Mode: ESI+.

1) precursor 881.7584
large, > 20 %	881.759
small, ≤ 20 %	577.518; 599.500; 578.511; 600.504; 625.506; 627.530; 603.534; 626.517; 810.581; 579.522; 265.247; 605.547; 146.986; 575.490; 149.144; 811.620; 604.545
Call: Best ion formula, uncertain: C57H101O6+. Retention 9.2 min.
Peaks:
- 577.518: C37H69O4+
- 599.500: C39H67O4+
- 603.534: C39H71O4+
- 605.547: C39H73O4+
- 627.530: C41H71O4+
- 881.759: precursor

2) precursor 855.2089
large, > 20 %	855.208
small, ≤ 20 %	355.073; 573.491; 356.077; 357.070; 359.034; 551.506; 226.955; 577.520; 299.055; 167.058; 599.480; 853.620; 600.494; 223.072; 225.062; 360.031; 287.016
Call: Best ion formula, uncertain: C42H40NaO18+. This scan alone may not settle the call. Retention 9.3 min.

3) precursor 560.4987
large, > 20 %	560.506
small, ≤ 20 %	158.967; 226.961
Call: Reads as inorganic or metal-containing ion. Retention 9.3 min.

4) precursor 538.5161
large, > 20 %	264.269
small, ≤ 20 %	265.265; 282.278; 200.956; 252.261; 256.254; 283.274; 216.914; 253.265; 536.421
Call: Probably Cer 34:1;O2, C34H67NO3, as [M+H]+. This scan alone may not settle the call. Retention 9.4 min.
Peaks:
- 264.269: C18H34N+
- 282.278: C18H36NO+

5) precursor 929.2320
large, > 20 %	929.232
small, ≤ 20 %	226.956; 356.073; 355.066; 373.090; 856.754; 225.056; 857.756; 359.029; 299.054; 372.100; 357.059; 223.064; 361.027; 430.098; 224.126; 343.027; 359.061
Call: Reads as siloxane background ion. This scan alone may not settle the call. Retention 9.7 min.

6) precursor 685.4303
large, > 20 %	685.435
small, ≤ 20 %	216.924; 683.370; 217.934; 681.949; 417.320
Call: Best ion formula, uncertain: C42H63NaO4P+. Another ion of the same compound would help confirm this. Retention 9.8 min.

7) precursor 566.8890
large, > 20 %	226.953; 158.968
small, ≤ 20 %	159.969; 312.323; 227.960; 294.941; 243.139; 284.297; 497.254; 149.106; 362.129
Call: Reads as inorganic or metal-containing ion. Retention 10.4 min.

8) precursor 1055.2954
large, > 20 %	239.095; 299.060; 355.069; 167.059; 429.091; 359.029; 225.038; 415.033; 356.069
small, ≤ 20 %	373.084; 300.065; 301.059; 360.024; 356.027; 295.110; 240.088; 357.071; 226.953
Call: Reads as siloxane background ion. Retention 10.6 min.

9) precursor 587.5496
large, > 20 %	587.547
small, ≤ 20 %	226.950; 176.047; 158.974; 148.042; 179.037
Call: Reads as inorganic or metal-containing ion. This scan alone may not settle the call. Retention 10.6 min.

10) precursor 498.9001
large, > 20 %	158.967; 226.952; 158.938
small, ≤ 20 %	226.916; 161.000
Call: Reads as inorganic or metal-containing ion. This scan alone may not settle the call. Retention 10.7 min.

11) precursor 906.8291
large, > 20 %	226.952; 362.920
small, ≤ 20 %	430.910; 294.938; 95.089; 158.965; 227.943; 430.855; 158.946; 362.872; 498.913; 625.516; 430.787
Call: Likely salt cluster ion: C13H9O22F6Na12+. This scan alone may not settle the call. Retention 10.7 min.

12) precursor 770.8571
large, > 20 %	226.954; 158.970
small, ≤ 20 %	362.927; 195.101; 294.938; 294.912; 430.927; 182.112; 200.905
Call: Likely salt cluster ion: C11H7O18F6Na10+. Retention 10.9 min.

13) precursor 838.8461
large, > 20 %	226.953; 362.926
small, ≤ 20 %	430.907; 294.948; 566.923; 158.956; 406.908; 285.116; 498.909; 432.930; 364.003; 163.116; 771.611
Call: Likely salt cluster ion: C12H8O20F6Na11+. This scan alone may not settle the call. Retention 10.9 min.

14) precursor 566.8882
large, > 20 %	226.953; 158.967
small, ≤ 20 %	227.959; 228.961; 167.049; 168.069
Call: Reads as inorganic or metal-containing ion. Retention 11.0 min.

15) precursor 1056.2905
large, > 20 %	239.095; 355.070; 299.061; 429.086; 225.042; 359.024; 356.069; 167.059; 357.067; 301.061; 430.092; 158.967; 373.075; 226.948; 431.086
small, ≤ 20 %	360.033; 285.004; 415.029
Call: Reads as siloxane background ion. Retention 11.2 min.

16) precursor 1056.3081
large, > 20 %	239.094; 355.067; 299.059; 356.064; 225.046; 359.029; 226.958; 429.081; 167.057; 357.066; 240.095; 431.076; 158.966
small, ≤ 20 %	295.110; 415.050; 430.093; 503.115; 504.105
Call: Reads as siloxane background ion. Retention 11.2 min.

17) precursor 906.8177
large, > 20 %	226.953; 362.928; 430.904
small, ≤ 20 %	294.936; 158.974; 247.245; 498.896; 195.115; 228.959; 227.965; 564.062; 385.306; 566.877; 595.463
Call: Likely salt cluster ion: C13H9O22F6Na12+. This scan alone may not settle the call. Retention 11.3 min.

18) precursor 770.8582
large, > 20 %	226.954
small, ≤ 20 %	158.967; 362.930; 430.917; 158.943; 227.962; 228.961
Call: Likely salt cluster ion: C11H7O18F6Na10+. Retention 11.5 min.

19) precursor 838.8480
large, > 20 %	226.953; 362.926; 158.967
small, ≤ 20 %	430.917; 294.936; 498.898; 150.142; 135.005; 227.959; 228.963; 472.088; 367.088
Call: Likely salt cluster ion: C12H8O20F6Na11+. Retention 11.5 min.

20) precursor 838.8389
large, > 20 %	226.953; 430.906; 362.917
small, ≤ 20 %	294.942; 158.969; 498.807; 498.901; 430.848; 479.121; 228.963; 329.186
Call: Likely salt cluster ion: C12H8O20F6Na11+. Retention 11.5 min.

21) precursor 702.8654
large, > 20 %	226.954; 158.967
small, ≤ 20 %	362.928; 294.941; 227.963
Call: Likely salt cluster ion: C7H14O21P2Na9+. This scan alone may not settle the call. Retention 11.7 min.

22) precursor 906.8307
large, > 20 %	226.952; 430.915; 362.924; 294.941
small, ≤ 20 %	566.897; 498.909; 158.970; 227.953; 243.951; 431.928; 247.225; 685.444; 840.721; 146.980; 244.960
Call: Likely salt cluster ion: C13H13O26Na14+. This scan alone may not settle the call. Retention 11.9 min.

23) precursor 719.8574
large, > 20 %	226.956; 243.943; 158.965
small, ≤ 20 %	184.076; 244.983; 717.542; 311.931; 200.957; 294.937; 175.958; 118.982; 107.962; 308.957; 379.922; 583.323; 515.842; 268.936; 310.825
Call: Likely salt cluster ion: C9H9NO21Na11+. Retention 12.1 min.

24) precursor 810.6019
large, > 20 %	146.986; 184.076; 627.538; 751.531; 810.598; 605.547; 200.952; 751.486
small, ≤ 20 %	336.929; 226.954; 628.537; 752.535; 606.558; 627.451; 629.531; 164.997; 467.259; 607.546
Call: Probably PC 38:4, C46H84NO8P, as [M+H]+. This scan alone may not settle the call. Retention 12.2 min.
Peaks:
- 184.076: C12H10NO+
- 627.538: C41H71O4+
- 628.537: C37H75NO4P+
- 751.531: C43H76O8P+ loss of C3H9N
- 810.598: precursor

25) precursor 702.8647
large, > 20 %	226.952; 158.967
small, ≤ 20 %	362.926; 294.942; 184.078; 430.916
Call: Likely salt cluster ion: C7H14O21P2Na9+. This scan alone may not settle the call. Retention 12.2 min.

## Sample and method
Source given for the study: animalia
Acquired on: maXis
Preparation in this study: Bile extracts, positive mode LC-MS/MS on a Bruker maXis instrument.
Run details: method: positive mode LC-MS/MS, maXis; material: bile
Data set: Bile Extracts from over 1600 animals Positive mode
Tags: Bile Acids, Animals, Bile Salts
